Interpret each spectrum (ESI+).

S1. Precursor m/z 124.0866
[42.0335/0.19 = C2H4N+ loss of C4H6N2,54.0339/0.05 = C3H4N+ loss of C3H6N2,66.0334/0.09 = C4H4N+ loss of C2H6N2,79.0537/0.24,83.0606/0.32 = C4H7N2+ loss of C2H3N,106.0642/0.05,108.0451/0.13,124.0859/1.00 = C6H10N3+ precursor]
Annotation: Composition C6H10N3+; not identified further. Likely class: Organonitrogen compounds. A better scan would help confirm this. Estimated probability 0.98.

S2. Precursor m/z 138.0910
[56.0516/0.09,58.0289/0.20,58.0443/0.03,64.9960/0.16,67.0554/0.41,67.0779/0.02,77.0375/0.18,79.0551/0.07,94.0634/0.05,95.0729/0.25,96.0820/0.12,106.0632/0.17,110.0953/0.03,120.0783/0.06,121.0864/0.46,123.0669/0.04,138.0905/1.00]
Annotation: Composition C8H12NO+; not identified further. A better scan would help confirm this.

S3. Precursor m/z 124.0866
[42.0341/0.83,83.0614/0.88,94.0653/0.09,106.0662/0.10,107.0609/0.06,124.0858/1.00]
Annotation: Best ion formula, uncertain: C6H10N3+. The call may need more than this one scan.

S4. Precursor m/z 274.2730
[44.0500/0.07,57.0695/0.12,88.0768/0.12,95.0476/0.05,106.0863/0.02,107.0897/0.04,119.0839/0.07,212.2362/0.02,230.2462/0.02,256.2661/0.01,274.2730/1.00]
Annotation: Composition C16H36NO2+; not identified further.

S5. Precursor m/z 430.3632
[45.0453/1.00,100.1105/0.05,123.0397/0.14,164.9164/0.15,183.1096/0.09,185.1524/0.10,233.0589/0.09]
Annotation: Ranked ion formulas (unconfirmed): C23H48N3O4+ (score 0.31, explains 68%). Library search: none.

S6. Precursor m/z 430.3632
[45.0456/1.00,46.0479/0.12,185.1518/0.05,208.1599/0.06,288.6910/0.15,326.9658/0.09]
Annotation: Ranked ion formulas (unconfirmed): C23H48N3O4+ (score 0.13, explains 42%). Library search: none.

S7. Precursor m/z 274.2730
[57.0717/0.11,88.0752/0.41 = C4H10NO+ loss of C12H26O,102.0860/0.02,106.0843/0.02,118.0847/0.14,202.2127/0.03,204.0732/0.06,256.2654/0.03,274.2741/1.00 = C16H36NO2+ precursor]
Annotation: [M+H]+ of C16H35NO2; a weak lead is Lauryldiethanolamine, CCCCCCCCCCCCN(CCO)CCO or something close to it. Estimated probability 0.53.
Candidates, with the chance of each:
  0.53 Lauryldiethanolamine, CCCCCCCCCCCCN(CCO)CCO as [M+H]+
  0.08 Palmitic acid, CCCCCCCCCCCCCCCC(=O)O as [M+NH4]+
  0.39 other

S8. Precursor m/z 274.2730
[57.0707/0.08 = C4H9+,62.0604/0.11 = C2H8NO+,73.0285/0.04 = C3H5O2+,88.0755/0.27 = C4H10NO+ loss of C12H26O,125.0807/0.06,230.2429/0.07,242.7783/0.02,243.0613/0.04,256.2559/0.04,274.2725/1.00 = C16H36NO2+ precursor]
Annotation: Likely formula C16H35NO2 ([M+H]+, ion C16H36NO2+). Estimated probability 0.85.
Candidates, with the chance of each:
  0.29 Lauryldiethanolamine, CCCCCCCCCCCCN(CCO)CCO as [M+H]+
  0.10 Palmitic acid, CCCCCCCCCCCCCCCC(=O)O as [M+NH4]+
  0.61 other

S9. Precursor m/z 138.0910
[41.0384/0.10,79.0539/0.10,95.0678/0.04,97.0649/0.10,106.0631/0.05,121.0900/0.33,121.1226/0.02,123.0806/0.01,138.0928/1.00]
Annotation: Low-mass fragments fit 79.0539 C6H7+, 41.0384 C3H5+. No formula scored well. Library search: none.

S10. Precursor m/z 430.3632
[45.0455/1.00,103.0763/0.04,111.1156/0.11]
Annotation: Ranked ion formulas (unconfirmed): C23H48N3O4+ (score 0.23, explains 50%). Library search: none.

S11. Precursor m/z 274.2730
[71.0856/0.07 = C5H11+,85.1003/0.03 = C6H13+ loss of C10H23NO2,88.0739/0.02,106.0865/0.05 = C4H12NO2+ loss of C12H24,151.0506/0.02,165.8732/0.11,189.9240/0.01,230.2429/0.10,239.1269/0.07,256.2616/0.22 = C16H34NO+ loss of H2O,257.0923/0.06,274.2718/1.00 = C16H36NO2+ precursor]
Annotation: [M+H]+ of C16H35NO2; a weak lead is Lauryldiethanolamine, CCCCCCCCCCCCN(CCO)CCO or something close to it. Estimated probability 0.52.
Candidates, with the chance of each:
  0.52 Lauryldiethanolamine, CCCCCCCCCCCCN(CCO)CCO as [M+H]+
  0.03 Palmitic acid, CCCCCCCCCCCCCCCC(=O)O as [M+NH4]+
  0.45 other

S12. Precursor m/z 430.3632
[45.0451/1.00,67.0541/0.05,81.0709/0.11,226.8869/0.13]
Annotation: Ranked ion formulas (unconfirmed): C23H48N3O4+ (score 0.30, explains 61%). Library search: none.

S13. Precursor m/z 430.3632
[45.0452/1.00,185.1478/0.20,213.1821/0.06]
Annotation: Ranked ion formulas (unconfirmed): C23H48N3O4+ (score 0.12, explains 62%). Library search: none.

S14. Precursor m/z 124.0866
[40.9612/0.09,42.0343/0.72 = C2H4N+ loss of C4H6N2,78.0410/0.06,80.0558/0.03,96.0783/0.13,107.0668/0.18,122.0208/0.08,124.0876/1.00 = C6H10N3+ precursor]
Annotation: [M+H]+ of C6H9N3; best candidate, uncertain: 3,3'-Iminobispropanenitrile, N#CCCNCCC#N. Estimated probability 0.61.
Candidates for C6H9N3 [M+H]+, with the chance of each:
  0.61 3,3'-Iminobispropanenitrile, N#CCCNCCC#N
  0.39 other

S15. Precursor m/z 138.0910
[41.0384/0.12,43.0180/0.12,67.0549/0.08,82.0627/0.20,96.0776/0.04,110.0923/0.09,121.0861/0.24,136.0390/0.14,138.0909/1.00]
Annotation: Best ion formula, uncertain: C8H12NO+.

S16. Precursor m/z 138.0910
[69.0686/0.10,69.0945/0.01,79.0533/0.07 = C6H7+ loss of C2H5NO,95.0721/0.13,108.0792/0.03,110.0946/0.08,121.0893/0.16 = C8H11N+•,122.0584/0.07,138.0905/1.00 = C8H12NO+ precursor]
Annotation: Composition C8H12NO+; not identified further. A better scan would help confirm this. Estimated probability 0.98.
Candidates, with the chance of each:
  0.23 2,4,6-Trimethylpyridine 1-oxide, Cc1cc(C)[n+]([O-])c(C)c1 as [M+H]+
  0.12 1-hydroxy-2,4,5-trimethylpyridin-1-ium, Cc1cc(C)[n+](O)cc1C as [M]+
  0.09 1-hydroxy-2,3,6-trimethylpyridin-1-ium, Cc1ccc(C)[n+](O)c1C as [M]+
  0.06 1-hydroxy-2,3,4-trimethylpyridin-1-ium, Cc1cc[n+](O)c(C)c1C as [M]+
  0.04 2,3,5-trimethyl-1-oxidopyridin-1-ium, Cc1cc(C)c(C)[n+]([O-])c1 as [M+H]+
  0.46 other

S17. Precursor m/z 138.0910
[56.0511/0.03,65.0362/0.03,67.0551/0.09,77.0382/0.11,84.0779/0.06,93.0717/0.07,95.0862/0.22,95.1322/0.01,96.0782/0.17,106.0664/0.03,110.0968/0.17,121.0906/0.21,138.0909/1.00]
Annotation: Likely formula C8H11NO ([M+H]+, ion C8H12NO+).

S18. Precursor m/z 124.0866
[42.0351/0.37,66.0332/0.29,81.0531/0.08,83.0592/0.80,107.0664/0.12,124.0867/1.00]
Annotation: Best ion formula, uncertain: C6H10N3+. The call may need more than this one scan.

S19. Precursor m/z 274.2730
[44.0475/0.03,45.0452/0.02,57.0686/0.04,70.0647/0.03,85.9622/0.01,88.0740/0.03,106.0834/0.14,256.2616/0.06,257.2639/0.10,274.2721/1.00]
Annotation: Likely formula C16H35NO2 ([M+H]+, ion C16H36NO2+).

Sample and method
Sample origin: Homo sapiens
MS platform: 6545 Q-TOF LC/MS
Dataset: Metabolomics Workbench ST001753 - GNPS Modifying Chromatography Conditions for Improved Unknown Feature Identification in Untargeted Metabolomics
Keywords: GNPS
Repository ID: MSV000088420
